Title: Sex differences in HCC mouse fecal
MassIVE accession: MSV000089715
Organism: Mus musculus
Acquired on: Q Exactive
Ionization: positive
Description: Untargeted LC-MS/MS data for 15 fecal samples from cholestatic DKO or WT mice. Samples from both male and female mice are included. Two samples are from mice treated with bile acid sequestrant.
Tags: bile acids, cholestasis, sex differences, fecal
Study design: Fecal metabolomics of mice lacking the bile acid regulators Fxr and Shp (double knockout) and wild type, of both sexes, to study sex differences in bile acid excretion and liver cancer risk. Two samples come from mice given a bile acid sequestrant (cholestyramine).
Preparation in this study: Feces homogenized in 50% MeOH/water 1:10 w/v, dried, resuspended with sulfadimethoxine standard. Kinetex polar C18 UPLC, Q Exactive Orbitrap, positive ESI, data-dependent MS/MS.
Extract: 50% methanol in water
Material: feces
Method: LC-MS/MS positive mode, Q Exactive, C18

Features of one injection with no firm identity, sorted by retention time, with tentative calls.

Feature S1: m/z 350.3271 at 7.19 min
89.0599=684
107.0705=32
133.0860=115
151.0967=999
[M+NH4]+ of C19H40O4; a weak lead is 2-[2-(2-tridecoxyethoxy)ethoxy]ethanol, CCCCCCCCCCCCCOCCOCCOCCO or something close to it. Class: Organooxygen compounds.
Peak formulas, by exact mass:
  m/z 151.0967 C6H15O4+
Structure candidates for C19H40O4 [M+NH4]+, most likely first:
  0.50 2-[2-(2-tridecoxyethoxy)ethoxy]ethanol, CCCCCCCCCCCCCOCCOCCOCCO
  0.09 2-[2-(2-tridecan-2-yloxyethoxy)ethoxy]ethanol, CCCCCCCCCCCC(C)OCCOCCOCCO
  0.41 not listed

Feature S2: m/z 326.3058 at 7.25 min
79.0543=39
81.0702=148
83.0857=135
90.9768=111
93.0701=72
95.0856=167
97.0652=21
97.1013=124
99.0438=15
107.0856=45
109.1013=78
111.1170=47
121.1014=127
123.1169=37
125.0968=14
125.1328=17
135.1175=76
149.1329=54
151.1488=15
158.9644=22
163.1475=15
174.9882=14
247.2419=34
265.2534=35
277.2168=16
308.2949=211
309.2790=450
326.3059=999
A weak lead: NAE 18:1, C20H39NO2, [M+H]+.
Peak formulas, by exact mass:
  m/z 79.0543 C6H7+
  m/z 81.0702 C6H9+
  m/z 83.0857 C6H11+
  m/z 93.0701 C7H9+
  m/z 95.0856 C7H11+
  m/z 97.0652 C6H9O+
  m/z 97.1013 C7H13+
  m/z 107.0856 C8H11+
  m/z 109.1013 C8H13+
  m/z 111.1170 C8H15+
  m/z 121.1014 C9H13+
  m/z 123.1169 C9H15+
  m/z 135.1175 C10H15+
  m/z 149.1329 C11H17+
  m/z 247.2419 C18H31+ (C2H9NO2 lost)
  m/z 265.2534 C18H33O+ (C2H7NO lost)
  m/z 308.2949 C20H38NO+ (H2O lost)
  m/z 309.2790 C20H37O2+ (NH3 lost)
  m/z 326.3059 precursor

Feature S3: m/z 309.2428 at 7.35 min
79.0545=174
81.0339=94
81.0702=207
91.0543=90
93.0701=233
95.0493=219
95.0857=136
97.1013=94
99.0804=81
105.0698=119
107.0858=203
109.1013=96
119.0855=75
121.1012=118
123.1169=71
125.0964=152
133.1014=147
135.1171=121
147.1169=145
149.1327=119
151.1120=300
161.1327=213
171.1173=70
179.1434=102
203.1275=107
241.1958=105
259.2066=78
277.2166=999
Likely the lipid FA 18:3;O methyl ester (C19H32O3, [M+H]+).
Peak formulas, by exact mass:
  m/z 79.0545 C6H7+
  m/z 81.0339 C5H5O+
  m/z 81.0702 C6H9+
  m/z 91.0543 C7H7+
  m/z 93.0701 C7H9+
  m/z 95.0493 C6H7O+
  m/z 95.0857 C7H11+
  m/z 97.1013 C7H13+
  m/z 99.0804 C6H11O+
  m/z 105.0698 C8H9+
  m/z 107.0858 C8H11+
  m/z 109.1013 C8H13+
  m/z 119.0855 C9H11+
  m/z 121.1012 C9H13+
  m/z 123.1169 C9H15+
  m/z 125.0964 C8H13O+
  m/z 133.1014 C10H13+
  m/z 135.1171 C10H15+
  m/z 147.1169 C11H15+
  m/z 149.1327 C11H17+
  m/z 151.1120 C10H15O+
  m/z 161.1327 C12H17+
  m/z 179.1434 C12H19O+
  m/z 241.1958 C18H25+ (CH8O3 lost)
  m/z 259.2066 C18H27O+ (CH6O2 lost)
  m/z 277.2166 C18H29O2+ (CH4O lost)

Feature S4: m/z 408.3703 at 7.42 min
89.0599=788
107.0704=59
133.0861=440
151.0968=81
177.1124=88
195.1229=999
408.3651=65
[M+NH4]+ of C22H46O5; a weak lead is 2-[2-[2-(2-tetradecoxyethoxy)ethoxy]ethoxy]ethanol, CCCCCCCCCCCCCCOCCOCCOCCOCCO or something close to it. Class: Organooxygen compounds.
Peak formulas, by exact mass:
  m/z 107.0704 C4H11O3+
  m/z 151.0968 C6H15O4+
  m/z 195.1229 C8H19O5+
  m/z 408.3651 precursor
Structure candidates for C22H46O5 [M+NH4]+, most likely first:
  0.64 2-[2-[2-(2-tetradecoxyethoxy)ethoxy]ethoxy]ethanol, CCCCCCCCCCCCCCOCCOCCOCCOCCO
  0.36 not listed

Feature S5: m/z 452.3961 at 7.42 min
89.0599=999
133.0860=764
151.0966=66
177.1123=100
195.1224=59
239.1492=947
Likely CCCCCCCCCCCCCCOCCOCCOCCOCCOCCO or a close isomer (C24H50O6, [M+NH4]+). Class: Organooxygen compounds.
Peak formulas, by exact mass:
  m/z 151.0966 C6H15O4+
  m/z 195.1224 C8H19O5+
  m/z 239.1492 C10H23O6+
Structure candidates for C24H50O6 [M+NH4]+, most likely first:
  0.75 CCCCCCCCCCCCCCOCCOCCOCCOCCOCCO
  0.25 not listed

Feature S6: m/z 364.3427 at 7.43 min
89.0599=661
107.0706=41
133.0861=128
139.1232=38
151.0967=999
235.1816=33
C20H46NO4+; most likely C20H42O4 as [M+NH4]+. No structure assigned.
Peak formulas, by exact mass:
  m/z 107.0706 C4H11O3+
  m/z 151.0967 C6H15O4+
Structure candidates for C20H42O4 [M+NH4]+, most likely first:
  0.49 2-[2-(2-tetradecoxyethoxy)ethoxy]ethanol, CCCCCCCCCCCCCCOCCOCCOCCO
  0.06 2-[2-(2-tetradecan-2-yloxyethoxy)ethoxy]ethanol, CCCCCCCCCCCCC(C)OCCOCCOCCO
  0.45 not listed

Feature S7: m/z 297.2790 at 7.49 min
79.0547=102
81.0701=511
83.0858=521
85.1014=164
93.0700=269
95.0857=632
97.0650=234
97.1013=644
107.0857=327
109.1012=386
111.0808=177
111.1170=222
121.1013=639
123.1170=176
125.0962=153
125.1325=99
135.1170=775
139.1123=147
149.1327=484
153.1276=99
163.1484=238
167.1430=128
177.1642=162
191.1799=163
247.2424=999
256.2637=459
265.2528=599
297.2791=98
C19H37O2+; most likely C19H36O2 as [M+H]+. No structure assigned.
Peak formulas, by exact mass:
  m/z 79.0547 C6H7+
  m/z 81.0701 C6H9+
  m/z 83.0858 C6H11+
  m/z 85.1014 C6H13+
  m/z 93.0700 C7H9+
  m/z 95.0857 C7H11+
  m/z 97.0650 C6H9O+
  m/z 97.1013 C7H13+
  m/z 107.0857 C8H11+
  m/z 109.1012 C8H13+
  m/z 111.0808 C7H11O+
  m/z 111.1170 C8H15+
  m/z 121.1013 C9H13+
  m/z 123.1170 C9H15+
  m/z 125.0962 C8H13O+
  m/z 125.1325 C9H17+
  m/z 135.1170 C10H15+
  m/z 139.1123 C9H15O+
  m/z 149.1327 C11H17+
  m/z 153.1276 C10H17O+
  m/z 163.1484 C12H19+
  m/z 167.1430 C11H19O+
  m/z 247.2424 C18H31+ (CH6O2 lost)
  m/z 265.2528 C18H33O+ (CH4O lost)
  m/z 297.2791 precursor

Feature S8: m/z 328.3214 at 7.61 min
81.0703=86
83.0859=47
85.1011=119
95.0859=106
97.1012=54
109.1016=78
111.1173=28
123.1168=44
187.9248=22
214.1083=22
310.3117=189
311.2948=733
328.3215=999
Likely NAE 18:0, CCCCCCCCCCCCCCCCCC(=O)NCCO or a close isomer (C20H41NO2, [M+H]+). Class: Organonitrogen compounds.
Peak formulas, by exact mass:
  m/z 81.0703 C6H9+
  m/z 83.0859 C6H11+
  m/z 85.1011 C6H13+
  m/z 95.0859 C7H11+
  m/z 97.1012 C7H13+
  m/z 109.1016 C8H13+
  m/z 123.1168 C9H15+
  m/z 310.3117 C20H40NO+ (H2O lost)
  m/z 311.2948 C20H39O2+ (NH3 lost)
  m/z 328.3215 precursor
Structure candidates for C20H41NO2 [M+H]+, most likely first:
  0.82 NAE 18:0, CCCCCCCCCCCCCCCCCC(=O)NCCO
  0.18 not listed
